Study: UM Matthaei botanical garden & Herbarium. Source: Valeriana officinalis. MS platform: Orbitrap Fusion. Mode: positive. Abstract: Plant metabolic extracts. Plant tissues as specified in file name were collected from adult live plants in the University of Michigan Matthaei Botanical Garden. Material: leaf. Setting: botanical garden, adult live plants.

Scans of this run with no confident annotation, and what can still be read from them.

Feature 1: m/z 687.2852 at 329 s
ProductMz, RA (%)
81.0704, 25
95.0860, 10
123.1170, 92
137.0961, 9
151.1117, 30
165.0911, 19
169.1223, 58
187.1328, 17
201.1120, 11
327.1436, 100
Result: Small ions: 123.1170 C9H15+, 95.0860 C7H11+, 81.0704 C6H9+.

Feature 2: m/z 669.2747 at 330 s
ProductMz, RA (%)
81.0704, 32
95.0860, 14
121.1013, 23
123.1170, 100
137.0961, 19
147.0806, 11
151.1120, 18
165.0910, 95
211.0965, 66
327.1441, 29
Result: Ion formula probably C32H45O15+. (p = 0.58).
Annotated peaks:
327.1441 C16H23O7+
211.0965 C11H15O4+
165.0910 C10H13O2+
151.1120 C10H15O+
147.0806 C10H11O+
137.0961 C9H13O+
123.1170 C9H15+
121.1013 C9H13+
95.0860 C7H11+
81.0704 C6H9+

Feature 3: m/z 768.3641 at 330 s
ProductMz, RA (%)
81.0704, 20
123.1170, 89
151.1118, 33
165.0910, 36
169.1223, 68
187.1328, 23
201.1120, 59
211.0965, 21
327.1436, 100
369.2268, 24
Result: C34H58NO18+; most likely C34H54O18 as [M+NH4]+. No structure assigned. (p = 0.79).
Annotated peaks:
211.0965 C11H15O4+
201.1120 C10H17O4+
187.1328 C10H19O3+
169.1223 C10H17O2+
165.0910 C10H13O2+
151.1118 C10H15O+
123.1170 C9H15+
81.0704 C6H9+

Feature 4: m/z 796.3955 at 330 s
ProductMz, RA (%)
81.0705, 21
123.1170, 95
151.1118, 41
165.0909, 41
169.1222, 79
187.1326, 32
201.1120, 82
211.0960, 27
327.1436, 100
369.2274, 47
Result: Small ions: 123.1170 C9H15+, 81.0705 C6H9+.

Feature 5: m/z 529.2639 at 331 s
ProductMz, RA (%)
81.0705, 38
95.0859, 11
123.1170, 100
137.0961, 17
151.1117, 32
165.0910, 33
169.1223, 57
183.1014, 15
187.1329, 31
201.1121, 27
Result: C26H41O11+; most likely C26H40O11 as [M+H]+. No structure assigned. (p = 0.81).
Annotated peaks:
201.1121 C10H17O4+
187.1329 C10H19O3+
183.1014 C10H15O3+
169.1223 C10H17O2+
165.0910 C10H13O2+
151.1117 C10H15O+
137.0961 C9H13O+
123.1170 C9H15+
95.0859 C7H11+
81.0705 C6H9+

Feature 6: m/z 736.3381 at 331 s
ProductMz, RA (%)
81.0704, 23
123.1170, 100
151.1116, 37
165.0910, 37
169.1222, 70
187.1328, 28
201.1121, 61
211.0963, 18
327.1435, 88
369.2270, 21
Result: Ion formula probably C33H54NO17+. (p = 0.68).
Annotated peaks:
369.2270 C20H33O6+
201.1121 C10H17O4+
187.1328 C10H19O3+
169.1222 C10H17O2+
165.0910 C10H13O2+
151.1116 C10H15O+
123.1170 C9H15+
81.0704 C6H9+

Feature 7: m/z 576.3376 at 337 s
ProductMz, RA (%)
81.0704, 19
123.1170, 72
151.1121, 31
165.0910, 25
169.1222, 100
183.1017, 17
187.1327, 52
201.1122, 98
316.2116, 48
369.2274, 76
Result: Ion formula probably C28H50NO11+. (p = 0.51).
Annotated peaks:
369.2274 C20H33O6+
201.1122 C10H17O4+
187.1327 C10H19O3+
183.1017 C10H15O3+
169.1222 C10H17O2+
165.0910 C10H13O2+
151.1121 C10H15O+
123.1170 C9H15+
81.0704 C6H9+

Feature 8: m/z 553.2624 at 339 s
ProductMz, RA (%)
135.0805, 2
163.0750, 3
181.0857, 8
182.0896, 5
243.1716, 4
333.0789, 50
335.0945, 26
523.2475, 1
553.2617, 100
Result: Ion formula probably C26H42NaO11+. A better scan would help confirm this.

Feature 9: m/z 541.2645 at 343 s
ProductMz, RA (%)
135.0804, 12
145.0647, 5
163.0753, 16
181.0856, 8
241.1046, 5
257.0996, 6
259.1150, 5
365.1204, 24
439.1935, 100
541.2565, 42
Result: C25H42NaO11+; most likely C25H42O11 as [M+Na]+. No structure assigned.

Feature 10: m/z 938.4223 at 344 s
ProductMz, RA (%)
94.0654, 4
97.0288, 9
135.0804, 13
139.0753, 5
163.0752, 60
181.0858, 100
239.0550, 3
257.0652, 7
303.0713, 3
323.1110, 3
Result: Ion formula probably C42H68NO22+. This ion alone may not settle the call. (p = 0.78).
Annotated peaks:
181.0858 C10H13O3+
163.0752 C10H11O2+
139.0753 C8H11O2+
135.0804 C9H11O+
97.0288 C5H5O2+

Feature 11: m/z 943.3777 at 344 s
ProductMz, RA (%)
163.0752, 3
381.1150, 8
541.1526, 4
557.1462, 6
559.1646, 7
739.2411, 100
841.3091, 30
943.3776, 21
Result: Ion formula probably C42H64NaO22+. This ion alone may not settle the call.

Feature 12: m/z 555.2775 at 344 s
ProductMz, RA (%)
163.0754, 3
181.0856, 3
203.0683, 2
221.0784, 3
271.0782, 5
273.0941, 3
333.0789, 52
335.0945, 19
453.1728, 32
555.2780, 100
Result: C26H44NaO11+; most likely C26H44O11 as [M+Na]+. No structure assigned.

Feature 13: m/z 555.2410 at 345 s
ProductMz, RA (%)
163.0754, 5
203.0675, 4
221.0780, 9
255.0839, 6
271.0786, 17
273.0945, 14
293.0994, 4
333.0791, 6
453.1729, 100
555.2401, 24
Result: C25H40NaO12+; most likely C25H40O12 as [M+Na]+. No structure assigned.

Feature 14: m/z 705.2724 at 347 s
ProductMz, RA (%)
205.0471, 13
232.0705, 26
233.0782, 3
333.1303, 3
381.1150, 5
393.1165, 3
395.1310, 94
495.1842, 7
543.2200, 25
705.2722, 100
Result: Ion formula probably C33H46NaO15+.

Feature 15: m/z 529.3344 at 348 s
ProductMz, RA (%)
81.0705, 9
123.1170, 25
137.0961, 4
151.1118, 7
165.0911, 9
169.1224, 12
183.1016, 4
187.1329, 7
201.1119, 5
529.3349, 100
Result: Small ions: 123.1170 C9H15+, 81.0705 C6H9+.

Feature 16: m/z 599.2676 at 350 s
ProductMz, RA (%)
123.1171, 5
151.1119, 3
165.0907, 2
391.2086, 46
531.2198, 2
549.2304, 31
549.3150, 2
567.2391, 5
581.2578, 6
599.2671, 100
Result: Ion formula probably C27H44NaO13+.

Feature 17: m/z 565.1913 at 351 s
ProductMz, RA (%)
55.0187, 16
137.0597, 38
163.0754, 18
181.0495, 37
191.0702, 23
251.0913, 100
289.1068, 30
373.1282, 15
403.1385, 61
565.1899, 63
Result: Losses from the precursor: C6H10O5 to 403.1385. Small ions: 55.0187 C3H3O+.

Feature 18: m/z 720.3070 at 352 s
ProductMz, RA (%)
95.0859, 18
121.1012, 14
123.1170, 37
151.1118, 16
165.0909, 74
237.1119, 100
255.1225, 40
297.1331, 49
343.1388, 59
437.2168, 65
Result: Ion formula probably C32H50NO17+. (p = 0.51).
Annotated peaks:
437.2168 C23H33O8+
343.1388 C16H23O8+
165.0909 C10H13O2+
151.1118 C10H15O+
123.1170 C9H15+
121.1012 C9H13+
95.0859 C7H11+

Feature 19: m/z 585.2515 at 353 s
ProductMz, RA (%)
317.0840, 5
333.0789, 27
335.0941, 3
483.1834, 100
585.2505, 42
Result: Composition C26H42NaO13+; not identified further. This ion alone may not settle the call.

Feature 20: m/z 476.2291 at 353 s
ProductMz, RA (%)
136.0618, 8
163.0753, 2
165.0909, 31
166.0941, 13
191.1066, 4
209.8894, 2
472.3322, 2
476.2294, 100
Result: No confident match or formula.

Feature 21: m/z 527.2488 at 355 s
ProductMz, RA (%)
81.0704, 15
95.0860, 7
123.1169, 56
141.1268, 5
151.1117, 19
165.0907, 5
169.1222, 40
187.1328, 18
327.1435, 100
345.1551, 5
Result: Ion formula probably C26H39O11+. (p = 0.82).
Annotated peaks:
345.1551 C16H25O8+ (loss of C10H14O3)
187.1328 C10H19O3+
169.1222 C10H17O2+
165.0907 C10H13O2+
151.1117 C10H15O+
123.1169 C9H15+
95.0860 C7H11+
81.0704 C6H9+

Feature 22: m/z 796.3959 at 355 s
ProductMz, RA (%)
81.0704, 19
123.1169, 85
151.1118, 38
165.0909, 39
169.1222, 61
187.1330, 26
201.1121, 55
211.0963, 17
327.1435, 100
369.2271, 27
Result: Small ions: 123.1169 C9H15+, 81.0704 C6H9+.

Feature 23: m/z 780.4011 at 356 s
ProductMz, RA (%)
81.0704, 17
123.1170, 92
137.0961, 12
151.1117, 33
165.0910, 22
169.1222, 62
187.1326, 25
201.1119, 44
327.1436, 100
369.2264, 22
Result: Small ions: 123.1170 C9H15+, 81.0704 C6H9+.

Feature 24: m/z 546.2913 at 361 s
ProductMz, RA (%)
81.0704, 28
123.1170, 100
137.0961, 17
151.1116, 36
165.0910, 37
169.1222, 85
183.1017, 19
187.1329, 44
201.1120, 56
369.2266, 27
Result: Ion formula probably C26H44NO11+. (p = 0.84).
Annotated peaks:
201.1120 C10H17O4+
187.1329 C10H19O3+
183.1017 C10H15O3+
169.1222 C10H17O2+
165.0910 C10H13O2+
151.1116 C10H15O+
137.0961 C9H13O+
123.1170 C9H15+
81.0704 C6H9+

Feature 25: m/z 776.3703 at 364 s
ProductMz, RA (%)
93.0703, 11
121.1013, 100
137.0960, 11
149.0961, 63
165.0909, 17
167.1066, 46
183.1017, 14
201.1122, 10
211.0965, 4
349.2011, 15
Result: Ion formula probably C36H58NO17+. (p = 0.51).
Annotated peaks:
349.2011 C20H29O5+
211.0965 C11H15O4+
201.1122 C10H17O4+
183.1017 C10H15O3+
167.1066 C10H15O2+
165.0909 C10H13O2+
149.0961 C10H13O+
137.0960 C9H13O+
121.1013 C9H13+
93.0703 C7H9+

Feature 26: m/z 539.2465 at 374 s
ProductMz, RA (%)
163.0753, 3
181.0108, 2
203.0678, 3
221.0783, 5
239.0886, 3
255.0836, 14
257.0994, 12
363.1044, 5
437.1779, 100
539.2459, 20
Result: C25H40NaO11+; most likely C25H40O11 as [M+Na]+. No structure assigned.

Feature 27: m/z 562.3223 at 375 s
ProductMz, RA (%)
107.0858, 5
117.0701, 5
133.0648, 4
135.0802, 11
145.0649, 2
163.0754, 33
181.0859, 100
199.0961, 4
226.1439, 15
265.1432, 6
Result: Ion formula probably C27H48NO11+. This ion alone may not settle the call. (p = 0.57).
Annotated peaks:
226.1439 C12H20NO3+
181.0859 C10H13O3+
163.0754 C10H11O2+
135.0802 C9H11O+
133.0648 C9H9O+
117.0701 C9H9+
107.0858 C8H11+

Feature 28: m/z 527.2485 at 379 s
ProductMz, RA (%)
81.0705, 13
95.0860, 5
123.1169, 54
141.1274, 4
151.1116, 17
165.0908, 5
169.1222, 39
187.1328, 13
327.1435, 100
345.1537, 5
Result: Ion formula probably C26H39O11+. (p = 0.82).
Annotated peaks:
187.1328 C10H19O3+
169.1222 C10H17O2+
165.0908 C10H13O2+
151.1116 C10H15O+
123.1169 C9H15+
95.0860 C7H11+
81.0705 C6H9+

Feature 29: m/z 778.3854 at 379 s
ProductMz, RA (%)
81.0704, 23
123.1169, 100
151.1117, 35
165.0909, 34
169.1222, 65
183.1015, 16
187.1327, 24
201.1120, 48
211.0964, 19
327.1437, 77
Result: Ion formula probably C36H60NO17+. (p = 0.65).
Annotated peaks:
327.1437 C16H23O7+
211.0964 C11H15O4+
201.1120 C10H17O4+
187.1327 C10H19O3+
183.1015 C10H15O3+
169.1222 C10H17O2+
165.0909 C10H13O2+
151.1117 C10H15O+
123.1169 C9H15+
81.0704 C6H9+

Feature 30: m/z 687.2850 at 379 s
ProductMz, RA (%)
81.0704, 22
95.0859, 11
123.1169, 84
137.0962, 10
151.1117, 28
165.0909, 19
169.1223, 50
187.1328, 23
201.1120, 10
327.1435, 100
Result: Small ions: 123.1169 C9H15+, 95.0859 C7H11+, 81.0704 C6H9+.
